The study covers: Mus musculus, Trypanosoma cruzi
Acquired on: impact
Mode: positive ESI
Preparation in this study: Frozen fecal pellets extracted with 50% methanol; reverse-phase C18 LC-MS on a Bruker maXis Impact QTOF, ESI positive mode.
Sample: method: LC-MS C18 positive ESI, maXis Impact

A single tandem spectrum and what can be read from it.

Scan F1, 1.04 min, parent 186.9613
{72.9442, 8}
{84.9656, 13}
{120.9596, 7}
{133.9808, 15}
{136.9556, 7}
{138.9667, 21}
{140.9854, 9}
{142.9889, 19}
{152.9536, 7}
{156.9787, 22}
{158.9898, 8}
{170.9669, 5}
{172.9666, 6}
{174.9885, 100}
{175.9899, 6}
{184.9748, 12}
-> Likely inorganic or metal-containing ion. Confidence 0.80.
